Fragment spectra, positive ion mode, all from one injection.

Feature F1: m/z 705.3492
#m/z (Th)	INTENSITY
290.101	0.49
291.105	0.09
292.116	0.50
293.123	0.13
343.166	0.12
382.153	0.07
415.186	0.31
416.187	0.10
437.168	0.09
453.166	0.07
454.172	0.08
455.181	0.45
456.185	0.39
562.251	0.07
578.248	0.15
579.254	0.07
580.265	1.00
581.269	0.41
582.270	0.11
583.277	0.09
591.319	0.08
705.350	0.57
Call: Ion C38H49N4O9+, likely [M+H]+ of C38H48N4O9; structure open. Likely class: Tetrapyrroles and derivatives. This ion alone may not settle the call. Eluted at 6.7 min.
Peaks:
  m/z 290.101 C15H16NO5+
  m/z 292.116 C15H18NO5+
  m/z 382.153 C24H20N3O2+
  m/z 437.168 C24H25N2O6+
  m/z 454.172 C27H24N3O4+
  m/z 562.251 C31H36N3O7+
  m/z 591.319 C33H43N4O6+
  m/z 705.350 C38H49N4O9+ precursor

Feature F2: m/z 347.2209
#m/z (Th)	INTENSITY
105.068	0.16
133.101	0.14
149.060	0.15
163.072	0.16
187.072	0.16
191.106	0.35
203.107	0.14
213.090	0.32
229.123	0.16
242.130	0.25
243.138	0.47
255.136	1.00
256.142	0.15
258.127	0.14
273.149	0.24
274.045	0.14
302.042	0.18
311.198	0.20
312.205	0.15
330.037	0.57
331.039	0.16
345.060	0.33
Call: Tentative composition C21H31O4+. Some main peaks are unassigned, so the spectrum may be mixed. Eluted at 6.7 min.

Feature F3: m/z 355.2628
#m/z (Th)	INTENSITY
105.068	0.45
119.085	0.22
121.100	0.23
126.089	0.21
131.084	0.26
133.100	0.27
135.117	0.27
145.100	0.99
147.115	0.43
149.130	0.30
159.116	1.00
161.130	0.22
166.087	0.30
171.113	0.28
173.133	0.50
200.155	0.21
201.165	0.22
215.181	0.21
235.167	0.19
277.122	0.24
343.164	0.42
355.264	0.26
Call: Composition C24H35O2+; not identified further. Eluted at 6.8 min.

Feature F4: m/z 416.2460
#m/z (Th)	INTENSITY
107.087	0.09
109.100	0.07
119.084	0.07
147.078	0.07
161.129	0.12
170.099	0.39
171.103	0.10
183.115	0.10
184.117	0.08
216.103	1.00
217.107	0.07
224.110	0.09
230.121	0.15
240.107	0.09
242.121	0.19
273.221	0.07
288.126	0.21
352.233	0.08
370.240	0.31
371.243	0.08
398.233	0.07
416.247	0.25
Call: Tentative composition C21H38NO5S+. Eluted at 6.8 min.
Peaks:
  m/z 109.100 C8H13+
  m/z 119.084 C9H11+
  m/z 170.099 C9H16NS+
  m/z 183.115 C14H15+
  m/z 216.103 C10H18NO2S+
  m/z 224.110 C12H18NOS+
  m/z 230.121 C11H20NO2S+
  m/z 242.121 C12H20NO2S+
  m/z 273.221 C19H29O+
  m/z 288.126 C13H22NO4S+
  m/z 370.240 C20H36NO3S+ loss of CH2O2
  m/z 398.233 C21H36NO4S+ loss of H2O
  m/z 416.247 C21H38NO5S+ precursor

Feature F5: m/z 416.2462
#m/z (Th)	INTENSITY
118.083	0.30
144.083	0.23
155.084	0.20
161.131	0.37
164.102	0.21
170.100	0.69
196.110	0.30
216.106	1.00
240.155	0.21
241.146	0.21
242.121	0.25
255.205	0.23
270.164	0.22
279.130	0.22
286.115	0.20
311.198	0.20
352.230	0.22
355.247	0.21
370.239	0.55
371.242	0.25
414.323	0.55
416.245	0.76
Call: Tentative composition C21H38NO5S+. Eluted at 6.8 min.
Peaks:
  m/z 144.083 C7H14NS+
  m/z 155.084 C12H11+
  m/z 161.131 C12H17+
  m/z 170.100 C9H16NS+
  m/z 196.110 C14H14N+
  m/z 216.106 C10H18NO2S+
  m/z 242.121 C12H20NO2S+
  m/z 311.198 C21H27O2+
  m/z 352.230 C20H34NO2S+ loss of CH2O2 + H2O
  m/z 355.247 C20H35O5+ loss of CH3NS
  m/z 370.239 C20H36NO3S+ loss of CH2O2
  m/z 416.245 C21H38NO5S+ precursor

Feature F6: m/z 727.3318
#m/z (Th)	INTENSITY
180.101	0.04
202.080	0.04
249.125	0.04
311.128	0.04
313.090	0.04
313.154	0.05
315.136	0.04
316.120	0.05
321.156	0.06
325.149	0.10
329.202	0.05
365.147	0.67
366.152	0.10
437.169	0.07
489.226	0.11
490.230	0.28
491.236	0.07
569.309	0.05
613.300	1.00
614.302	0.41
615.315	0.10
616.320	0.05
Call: Ion C38H48N4NaO9+, likely [M+Na]+ of C38H48N4O9; structure open. Likely class: Tetrapyrroles and derivatives. Eluted at 6.8 min.

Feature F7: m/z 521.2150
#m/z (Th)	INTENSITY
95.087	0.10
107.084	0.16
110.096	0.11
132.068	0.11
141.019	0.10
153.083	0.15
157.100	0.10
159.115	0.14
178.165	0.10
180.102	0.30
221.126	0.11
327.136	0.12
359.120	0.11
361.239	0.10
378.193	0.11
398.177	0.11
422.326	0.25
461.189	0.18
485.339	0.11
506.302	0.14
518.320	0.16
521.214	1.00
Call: Tentative composition C28H34NaO8+. This ion alone may not settle the call. Eluted at 6.8 min.

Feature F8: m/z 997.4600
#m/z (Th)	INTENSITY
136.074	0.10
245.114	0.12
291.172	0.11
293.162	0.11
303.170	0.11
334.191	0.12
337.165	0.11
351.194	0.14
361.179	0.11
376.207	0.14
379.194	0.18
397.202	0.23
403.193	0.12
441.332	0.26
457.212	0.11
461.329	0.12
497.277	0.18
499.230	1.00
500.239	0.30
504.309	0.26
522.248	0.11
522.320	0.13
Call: Tentative composition C56H69O16+. This ion alone may not settle the call. Eluted at 6.9 min.
Peaks:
  m/z 245.114 C15H17O3+
  m/z 291.172 C21H23O+
  m/z 334.191 C23H26O2+•
  m/z 337.165 C18H25O6+
  m/z 351.194 C23H27O3+
  m/z 361.179 C24H25O3+
  m/z 379.194 C17H31O9+
  m/z 397.202 C17H33O10+
  m/z 403.193 C19H31O9+
  m/z 441.332 C29H45O3+
  m/z 457.212 C33H29O2+
  m/z 499.230 C28H35O8+
  m/z 500.239 C28H36O8+•
  m/z 504.309 C29H44O7+•

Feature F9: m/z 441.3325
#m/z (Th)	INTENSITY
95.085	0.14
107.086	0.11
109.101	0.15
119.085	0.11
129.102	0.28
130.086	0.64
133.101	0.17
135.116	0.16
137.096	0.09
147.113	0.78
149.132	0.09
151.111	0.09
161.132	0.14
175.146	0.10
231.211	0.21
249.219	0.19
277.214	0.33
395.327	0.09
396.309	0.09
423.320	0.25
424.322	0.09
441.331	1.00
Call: Ion C24H45N2O5+, likely [M+H]+ of C24H44N2O5; structure open. Eluted at 6.9 min.
Peaks:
  m/z 95.085 C7H11+
  m/z 109.101 C8H13+
  m/z 119.085 C9H11+
  m/z 129.102 C6H13N2O+
  m/z 130.086 C6H12NO2+
  m/z 133.101 C10H13+
  m/z 135.116 C10H15+
  m/z 137.096 C9H13O+
  m/z 147.113 C6H15N2O2+
  m/z 149.132 C11H17+
  m/z 151.111 C10H15O+
  m/z 161.132 C12H17+
  m/z 231.211 C17H27+
  m/z 249.219 C17H29O+
  m/z 277.214 C18H29O2+
  m/z 395.327 C23H43N2O3+ loss of CH2O2
  m/z 396.309 C23H42NO4+ loss of CH3NO
  m/z 423.320 C24H43N2O4+ loss of H2O
  m/z 441.331 C24H45N2O5+ precursor

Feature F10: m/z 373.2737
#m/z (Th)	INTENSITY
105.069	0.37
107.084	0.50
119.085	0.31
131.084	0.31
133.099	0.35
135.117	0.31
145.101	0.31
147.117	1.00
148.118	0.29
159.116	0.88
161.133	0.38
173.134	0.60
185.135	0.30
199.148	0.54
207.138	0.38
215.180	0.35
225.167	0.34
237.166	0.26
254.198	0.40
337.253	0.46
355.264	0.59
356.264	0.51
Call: Ion C24H37O3+, likely [M+H-2H2O]+ of C24H40O5; structure open. Eluted at 6.9 min.

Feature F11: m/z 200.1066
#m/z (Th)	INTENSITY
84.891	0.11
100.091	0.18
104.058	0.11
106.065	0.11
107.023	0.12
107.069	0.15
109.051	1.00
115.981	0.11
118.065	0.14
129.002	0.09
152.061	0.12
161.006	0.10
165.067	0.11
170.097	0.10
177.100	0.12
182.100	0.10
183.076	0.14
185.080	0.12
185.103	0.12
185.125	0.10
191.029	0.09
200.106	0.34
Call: Ion C13H14NO+, likely [M+H]+ of C13H13NO; structure open. Eluted at 6.9 min.

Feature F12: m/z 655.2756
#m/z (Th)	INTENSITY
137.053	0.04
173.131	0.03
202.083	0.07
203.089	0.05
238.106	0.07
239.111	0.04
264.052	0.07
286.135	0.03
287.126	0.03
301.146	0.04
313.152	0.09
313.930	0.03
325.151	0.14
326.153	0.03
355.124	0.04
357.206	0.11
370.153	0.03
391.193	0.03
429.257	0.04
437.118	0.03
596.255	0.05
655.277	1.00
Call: Tentative composition C36H39N4O8+. Eluted at 7.0 min.
Peaks:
  m/z 173.131 C13H17+
  m/z 238.106 C12H16NO4+
  m/z 264.052 C15H8N2O3+•
  m/z 313.152 C18H21N2O3+
  m/z 355.124 C14H19N4O7+
  m/z 370.153 C23H20N3O2+
  m/z 429.257 C33H33+
  m/z 437.118 C24H21O8+
  m/z 655.277 C36H39N4O8+ precursor

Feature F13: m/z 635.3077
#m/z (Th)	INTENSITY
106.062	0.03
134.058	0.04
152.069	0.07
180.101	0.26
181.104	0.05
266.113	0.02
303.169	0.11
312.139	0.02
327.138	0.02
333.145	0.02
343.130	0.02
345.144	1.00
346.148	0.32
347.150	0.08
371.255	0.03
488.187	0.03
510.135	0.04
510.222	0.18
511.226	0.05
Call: Ion C34H43N4O8+, likely [M+H]+ of C34H42N4O8; structure open. Eluted at 7.0 min.
Peaks:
  m/z 152.069 C8H10NO2+
  m/z 180.101 C10H14NO2+
  m/z 303.169 C17H23N2O3+
  m/z 345.144 C18H21N2O5+

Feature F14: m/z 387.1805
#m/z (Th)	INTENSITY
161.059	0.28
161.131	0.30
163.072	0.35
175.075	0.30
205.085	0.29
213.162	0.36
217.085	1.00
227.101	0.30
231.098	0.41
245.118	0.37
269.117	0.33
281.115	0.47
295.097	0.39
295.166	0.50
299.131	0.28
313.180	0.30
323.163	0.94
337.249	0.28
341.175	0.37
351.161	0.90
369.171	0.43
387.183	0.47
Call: Ion C22H27O6+, likely [M+H]+ of C22H26O6; structure open. Eluted at 7.2 min.
Peaks:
  m/z 161.059 C10H9O2+
  m/z 161.131 C12H17+
  m/z 175.075 C11H11O2+
  m/z 205.085 C12H13O3+
  m/z 213.162 C16H21+
  m/z 217.085 C13H13O3+
  m/z 269.117 C17H17O3+
  m/z 281.115 C18H17O3+
  m/z 295.166 C20H23O2+ loss of C2H4O4
  m/z 313.180 C20H25O3+ loss of C2H2O3
  m/z 323.163 C21H23O3+ loss of CH2O2 + H2O
  m/z 341.175 C21H25O4+ loss of CH2O2
  m/z 387.183 C22H27O6+ precursor

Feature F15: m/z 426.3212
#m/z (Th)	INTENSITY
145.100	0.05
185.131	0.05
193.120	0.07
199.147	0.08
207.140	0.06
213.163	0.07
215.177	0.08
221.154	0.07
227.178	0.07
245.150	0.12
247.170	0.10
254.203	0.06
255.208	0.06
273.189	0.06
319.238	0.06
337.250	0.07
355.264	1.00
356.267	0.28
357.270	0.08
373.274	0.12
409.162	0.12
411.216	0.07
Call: Tentative composition C24H44NO5+. This ion alone may not settle the call. Eluted at 7.2 min.
Peaks:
  m/z 145.100 C11H13+
  m/z 185.131 C14H17+
  m/z 199.147 C15H19+
  m/z 213.163 C16H21+
  m/z 215.177 C16H23+
  m/z 227.178 C17H23+
  m/z 337.250 C24H33O+ loss of H11NO4
  m/z 355.264 C24H35O2+ loss of H9NO3
  m/z 373.274 C24H37O3+ loss of 2 H2O + NH3

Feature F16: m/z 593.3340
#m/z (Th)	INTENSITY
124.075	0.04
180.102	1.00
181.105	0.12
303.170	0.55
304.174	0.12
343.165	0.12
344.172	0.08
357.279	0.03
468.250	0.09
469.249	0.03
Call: Tentatively Urobilinogen, CCC1=C(C)C(Cc2[nH]c(Cc3[nH]c(CC4NC(=O)C(C)=C4CC)c(C)c3CCC(=O)O)c(CCC(=O)O)c2C)NC1=O (C33H44N4O6, [M+H]+). Eluted at 7.3 min.
Peaks:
  m/z 124.075 C7H10NO+
  m/z 180.102 C10H14NO2+
  m/z 303.170 C17H23N2O3+
  m/z 343.165 C19H23N2O4+
Candidates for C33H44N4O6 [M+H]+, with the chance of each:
  Urobilinogen, CCC1=C(C)C(Cc2[nH]c(Cc3[nH]c(CC4NC(=O)C(C)=C4CC)c(C)c3CCC(=O)O)c(CCC(=O)O)c2C)NC1=O: 0.65
  CCC1=C(C)C(Cc2[nH]c(Cc3[nH]c(CC4NC(=O)C(CC)=C4C)c(C)c3CCC(=O)O)c(CCC(=O)O)c2C)NC1=O: 0.06
  something else: 0.29

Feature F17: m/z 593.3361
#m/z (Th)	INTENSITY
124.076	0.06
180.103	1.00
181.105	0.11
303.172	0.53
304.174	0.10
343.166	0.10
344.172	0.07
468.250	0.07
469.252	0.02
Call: Composition C33H45N4O6+; not identified further. Eluted at 7.4 min.

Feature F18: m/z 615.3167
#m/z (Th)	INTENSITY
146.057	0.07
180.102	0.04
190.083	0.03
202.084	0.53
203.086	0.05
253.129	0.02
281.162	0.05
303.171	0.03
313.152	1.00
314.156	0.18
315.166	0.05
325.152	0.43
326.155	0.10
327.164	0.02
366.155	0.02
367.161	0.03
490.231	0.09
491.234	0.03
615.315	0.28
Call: [M+Na]+ of C33H44N4O6, probably Urobilinogen, CCC1=C(C)C(Cc2[nH]c(Cc3[nH]c(CC4NC(=O)C(C)=C4CC)c(C)c3CCC(=O)O)c(CCC(=O)O)c2C)NC1=O. Likely class: Tetrapyrroles and derivatives. Eluted at 7.4 min.
Peaks:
  m/z 146.057 C7H9NNaO+
  m/z 202.084 C10H13NNaO2+
  m/z 615.315 C33H44N4NaO6+ precursor
Candidates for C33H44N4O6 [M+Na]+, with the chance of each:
  Urobilinogen, CCC1=C(C)C(Cc2[nH]c(Cc3[nH]c(CC4NC(=O)C(C)=C4CC)c(C)c3CCC(=O)O)c(CCC(=O)O)c2C)NC1=O: 0.72
  CCC1=C(C)C(Cc2[nH]c(Cc3[nH]c(CC4NC(=O)C(CC)=C4C)c(C)c3CCC(=O)O)c(CCC(=O)O)c2C)NC1=O: 0.08
  something else: 0.20

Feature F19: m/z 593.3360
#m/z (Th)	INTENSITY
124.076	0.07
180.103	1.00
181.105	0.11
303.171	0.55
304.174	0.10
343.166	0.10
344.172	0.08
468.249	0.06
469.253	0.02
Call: Composition C33H45N4O6+; not identified further. Eluted at 7.4 min.

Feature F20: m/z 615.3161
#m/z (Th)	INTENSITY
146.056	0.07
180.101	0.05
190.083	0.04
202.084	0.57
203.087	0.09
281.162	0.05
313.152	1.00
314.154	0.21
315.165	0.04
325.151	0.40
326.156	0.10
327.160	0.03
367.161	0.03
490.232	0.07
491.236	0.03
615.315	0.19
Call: [M+Na]+ of C33H44N4O6, probably Urobilinogen, CCC1=C(C)C(Cc2[nH]c(Cc3[nH]c(CC4NC(=O)C(C)=C4CC)c(C)c3CCC(=O)O)c(CCC(=O)O)c2C)NC1=O. Eluted at 7.4 min.
Peaks:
  m/z 146.056 C4H8N3O3+
  m/z 180.101 C10H14NO2+
  m/z 190.083 C9H13NNaO2+
  m/z 202.084 C10H13NNaO2+
  m/z 615.315 C33H44N4NaO6+ precursor
Candidates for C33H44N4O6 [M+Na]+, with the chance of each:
  Urobilinogen, CCC1=C(C)C(Cc2[nH]c(Cc3[nH]c(CC4NC(=O)C(C)=C4CC)c(C)c3CCC(=O)O)c(CCC(=O)O)c2C)NC1=O: 0.72
  CCC1=C(C)C(Cc2[nH]c(Cc3[nH]c(CC4NC(=O)C(CC)=C4C)c(C)c3CCC(=O)O)c(CCC(=O)O)c2C)NC1=O: 0.08
  something else: 0.20

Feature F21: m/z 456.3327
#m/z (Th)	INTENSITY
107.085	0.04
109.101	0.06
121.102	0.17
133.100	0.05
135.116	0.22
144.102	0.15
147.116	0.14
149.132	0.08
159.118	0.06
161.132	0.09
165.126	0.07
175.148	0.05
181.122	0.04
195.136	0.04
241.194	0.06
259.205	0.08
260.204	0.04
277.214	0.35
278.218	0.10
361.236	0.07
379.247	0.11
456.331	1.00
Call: Tentative composition C25H46NO6+. Eluted at 7.5 min.
Peaks:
  m/z 107.085 C8H11+
  m/z 109.101 C8H13+
  m/z 121.102 C9H13+
  m/z 133.100 C10H13+
  m/z 135.116 C10H15+
  m/z 144.102 C7H14NO2+
  m/z 147.116 C11H15+
  m/z 149.132 C11H17+
  m/z 161.132 C12H17+
  m/z 165.126 C11H17O+
  m/z 175.148 C13H19+
  m/z 181.122 C11H17O2+
  m/z 195.136 C12H19O2+
  m/z 241.194 C18H25+
  m/z 277.214 C18H29O2+
  m/z 361.236 C22H33O4+ loss of C3H13NO2
  m/z 379.247 C22H35O5+ loss of C3H11NO
  m/z 456.331 C25H46NO6+ precursor

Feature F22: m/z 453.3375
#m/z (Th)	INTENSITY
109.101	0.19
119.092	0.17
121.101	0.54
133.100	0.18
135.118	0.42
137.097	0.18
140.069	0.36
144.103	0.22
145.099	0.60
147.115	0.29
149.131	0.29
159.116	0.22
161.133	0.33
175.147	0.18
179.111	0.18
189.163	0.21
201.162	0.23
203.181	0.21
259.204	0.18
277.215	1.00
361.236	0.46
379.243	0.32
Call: Tentative composition C30H45O3+. Eluted at 7.5 min.

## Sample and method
Listed for the study as a whole: Homo sapiens, Rattus norvegicus
MS platform: maXis
Preparation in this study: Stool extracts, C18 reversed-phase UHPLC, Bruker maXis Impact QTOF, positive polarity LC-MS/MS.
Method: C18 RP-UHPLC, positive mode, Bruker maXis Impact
Material: stool
Project: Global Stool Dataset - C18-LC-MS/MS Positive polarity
